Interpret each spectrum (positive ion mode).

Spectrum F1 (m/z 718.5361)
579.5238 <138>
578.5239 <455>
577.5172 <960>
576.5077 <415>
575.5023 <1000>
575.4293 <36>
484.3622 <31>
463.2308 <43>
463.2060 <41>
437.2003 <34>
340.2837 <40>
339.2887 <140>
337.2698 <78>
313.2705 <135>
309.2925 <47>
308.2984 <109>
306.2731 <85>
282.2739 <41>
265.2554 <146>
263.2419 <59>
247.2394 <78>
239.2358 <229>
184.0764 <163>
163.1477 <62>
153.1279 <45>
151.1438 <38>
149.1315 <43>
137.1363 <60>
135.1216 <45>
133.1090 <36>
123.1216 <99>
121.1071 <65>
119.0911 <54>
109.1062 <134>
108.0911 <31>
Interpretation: The ion is C39H77NO8P+. Class: Glycerophospholipids. (p = 0.95). Retention 511 s.

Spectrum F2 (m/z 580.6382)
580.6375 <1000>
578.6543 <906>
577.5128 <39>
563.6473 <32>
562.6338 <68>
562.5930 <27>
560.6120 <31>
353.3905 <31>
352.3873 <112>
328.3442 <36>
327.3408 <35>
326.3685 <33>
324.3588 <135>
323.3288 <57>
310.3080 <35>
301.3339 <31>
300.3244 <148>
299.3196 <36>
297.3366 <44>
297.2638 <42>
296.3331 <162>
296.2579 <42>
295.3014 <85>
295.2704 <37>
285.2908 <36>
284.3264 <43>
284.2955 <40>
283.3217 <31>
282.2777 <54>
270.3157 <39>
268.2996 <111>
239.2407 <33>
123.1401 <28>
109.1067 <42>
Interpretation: Tentative composition C39H82NO+. This scan alone may not settle the call. Retention 553 s.

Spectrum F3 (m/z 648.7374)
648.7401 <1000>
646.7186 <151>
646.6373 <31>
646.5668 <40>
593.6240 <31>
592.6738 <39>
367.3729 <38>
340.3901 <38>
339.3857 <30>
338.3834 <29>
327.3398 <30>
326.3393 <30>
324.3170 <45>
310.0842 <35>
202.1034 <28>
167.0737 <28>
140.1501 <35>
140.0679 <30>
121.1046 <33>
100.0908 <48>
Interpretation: Tentative composition C45H94N+. This scan alone may not settle the call. Retention 575 s.

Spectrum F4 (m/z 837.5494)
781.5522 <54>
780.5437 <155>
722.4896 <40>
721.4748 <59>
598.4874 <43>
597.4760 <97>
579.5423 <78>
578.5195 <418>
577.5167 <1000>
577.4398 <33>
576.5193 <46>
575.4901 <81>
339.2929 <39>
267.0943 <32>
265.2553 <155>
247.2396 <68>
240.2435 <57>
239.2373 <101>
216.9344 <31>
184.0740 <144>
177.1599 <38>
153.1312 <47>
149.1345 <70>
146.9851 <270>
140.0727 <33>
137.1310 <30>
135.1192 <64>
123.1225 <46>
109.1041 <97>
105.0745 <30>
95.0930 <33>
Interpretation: C43H82O13P+; most likely C43H81O13P as [M+H]+. No structure assigned. Class: Glycerophospholipids. (p = 0.75). Retention 452 s.

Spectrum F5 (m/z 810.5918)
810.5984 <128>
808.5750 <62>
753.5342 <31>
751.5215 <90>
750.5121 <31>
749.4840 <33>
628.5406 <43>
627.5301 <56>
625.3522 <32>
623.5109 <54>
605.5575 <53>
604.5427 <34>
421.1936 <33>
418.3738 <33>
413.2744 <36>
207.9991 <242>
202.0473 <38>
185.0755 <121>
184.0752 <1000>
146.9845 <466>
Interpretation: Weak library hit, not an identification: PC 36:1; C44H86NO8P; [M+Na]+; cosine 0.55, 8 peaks. No formula scored well. Retention 503 s.

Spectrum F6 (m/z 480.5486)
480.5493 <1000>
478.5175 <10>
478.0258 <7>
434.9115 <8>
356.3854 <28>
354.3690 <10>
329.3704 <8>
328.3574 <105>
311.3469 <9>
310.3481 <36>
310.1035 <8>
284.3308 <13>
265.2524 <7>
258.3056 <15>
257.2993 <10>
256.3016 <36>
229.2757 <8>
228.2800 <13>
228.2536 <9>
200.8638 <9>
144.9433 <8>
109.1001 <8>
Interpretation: Tentative composition C33H70N+. Retention 527 s.

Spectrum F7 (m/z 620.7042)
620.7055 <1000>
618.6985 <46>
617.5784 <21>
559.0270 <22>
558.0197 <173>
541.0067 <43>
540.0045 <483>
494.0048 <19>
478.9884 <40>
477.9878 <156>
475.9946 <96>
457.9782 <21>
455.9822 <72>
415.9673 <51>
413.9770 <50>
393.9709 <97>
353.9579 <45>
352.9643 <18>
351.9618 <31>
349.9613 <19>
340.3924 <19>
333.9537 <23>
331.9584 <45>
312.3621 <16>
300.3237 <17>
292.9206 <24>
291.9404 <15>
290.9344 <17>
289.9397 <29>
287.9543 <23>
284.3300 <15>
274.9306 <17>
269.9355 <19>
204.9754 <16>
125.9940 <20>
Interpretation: Likely inorganic or metal-containing ion. (p = 0.80). Retention 567 s.

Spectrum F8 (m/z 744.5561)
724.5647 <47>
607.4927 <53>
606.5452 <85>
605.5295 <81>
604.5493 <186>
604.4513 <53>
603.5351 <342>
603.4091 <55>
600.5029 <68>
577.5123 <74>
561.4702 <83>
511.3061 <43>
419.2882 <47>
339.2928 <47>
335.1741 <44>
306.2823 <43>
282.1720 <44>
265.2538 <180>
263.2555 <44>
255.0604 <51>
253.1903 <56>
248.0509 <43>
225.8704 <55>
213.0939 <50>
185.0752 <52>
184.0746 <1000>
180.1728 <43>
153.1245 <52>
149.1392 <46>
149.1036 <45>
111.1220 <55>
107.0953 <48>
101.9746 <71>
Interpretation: Tentative composition C41H79NO8P+. Class: Glycerophospholipids. (p = 0.58). Retention 407 s.

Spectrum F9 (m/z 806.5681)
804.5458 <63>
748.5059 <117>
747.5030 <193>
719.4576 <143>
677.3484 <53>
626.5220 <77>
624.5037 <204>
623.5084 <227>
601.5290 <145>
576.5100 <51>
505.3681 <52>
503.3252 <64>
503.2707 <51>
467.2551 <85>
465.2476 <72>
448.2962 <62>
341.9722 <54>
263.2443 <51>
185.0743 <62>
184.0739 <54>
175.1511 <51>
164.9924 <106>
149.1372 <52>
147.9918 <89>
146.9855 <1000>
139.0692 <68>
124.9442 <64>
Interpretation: Tentative composition C44H82NNaO8P+. Class: Glycerophospholipids. (p = 0.74). Retention 395 s.

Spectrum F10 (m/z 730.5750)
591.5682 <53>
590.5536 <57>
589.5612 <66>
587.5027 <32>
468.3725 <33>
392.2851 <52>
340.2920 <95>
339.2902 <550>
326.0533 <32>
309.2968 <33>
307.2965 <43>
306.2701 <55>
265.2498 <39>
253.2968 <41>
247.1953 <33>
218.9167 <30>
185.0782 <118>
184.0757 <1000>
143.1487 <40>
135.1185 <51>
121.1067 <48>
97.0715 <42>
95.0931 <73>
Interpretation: Assigned ions: 590.5536 C38H72NO3+, 589.5612 C39H73O3+, 339.2902 C21H39O3+, 184.0757 C12H10NO+. Tentative composition C41H81NO7P+. Class: Glycerophospholipids. (p = 0.86). Retention 436 s.

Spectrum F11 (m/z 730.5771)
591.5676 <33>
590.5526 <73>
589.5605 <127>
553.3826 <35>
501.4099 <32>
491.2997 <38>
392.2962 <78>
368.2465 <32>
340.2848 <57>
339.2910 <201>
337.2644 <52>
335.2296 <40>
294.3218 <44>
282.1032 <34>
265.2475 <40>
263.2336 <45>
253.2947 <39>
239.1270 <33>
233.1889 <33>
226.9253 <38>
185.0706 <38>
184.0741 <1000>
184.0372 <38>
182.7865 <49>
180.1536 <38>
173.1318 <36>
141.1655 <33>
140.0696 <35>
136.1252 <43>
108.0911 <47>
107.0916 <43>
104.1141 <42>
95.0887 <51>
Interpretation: The ion is C41H81NO7P+. Class: Glycerophospholipids. This scan alone may not settle the call. (p = 0.91). Retention 403 s.

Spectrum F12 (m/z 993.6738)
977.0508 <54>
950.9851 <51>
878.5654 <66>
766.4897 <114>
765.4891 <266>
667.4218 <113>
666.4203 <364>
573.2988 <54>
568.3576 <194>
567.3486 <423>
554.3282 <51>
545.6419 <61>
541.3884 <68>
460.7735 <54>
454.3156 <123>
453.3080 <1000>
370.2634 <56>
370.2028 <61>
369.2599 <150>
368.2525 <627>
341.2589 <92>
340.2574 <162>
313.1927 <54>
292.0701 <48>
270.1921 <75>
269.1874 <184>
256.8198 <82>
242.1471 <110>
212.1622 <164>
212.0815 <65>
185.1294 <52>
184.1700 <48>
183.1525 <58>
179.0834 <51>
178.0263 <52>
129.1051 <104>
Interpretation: Fragments: 878.5654 C44H76N7O11+, 269.1874 C14H25N2O3+, 212.1622 C8H18N7+. C49H89N10O11+; most likely C49H88N10O11 as [M+H]+. No structure assigned. (p = 0.75). Retention 344 s.

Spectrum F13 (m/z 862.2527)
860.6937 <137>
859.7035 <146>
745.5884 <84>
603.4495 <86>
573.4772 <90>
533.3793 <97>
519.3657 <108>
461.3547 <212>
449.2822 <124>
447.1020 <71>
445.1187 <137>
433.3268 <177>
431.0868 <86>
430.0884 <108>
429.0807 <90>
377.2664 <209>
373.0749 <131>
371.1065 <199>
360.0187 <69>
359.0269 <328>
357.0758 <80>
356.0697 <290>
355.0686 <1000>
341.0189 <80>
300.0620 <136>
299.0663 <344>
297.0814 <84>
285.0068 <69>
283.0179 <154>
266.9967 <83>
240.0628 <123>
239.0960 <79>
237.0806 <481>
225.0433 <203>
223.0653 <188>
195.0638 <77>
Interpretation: Likely siloxane background ion. This scan alone may not settle the call. (p = 0.93). Retention 616 s.

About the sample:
Acquired on: maXis
Run type: blank
Data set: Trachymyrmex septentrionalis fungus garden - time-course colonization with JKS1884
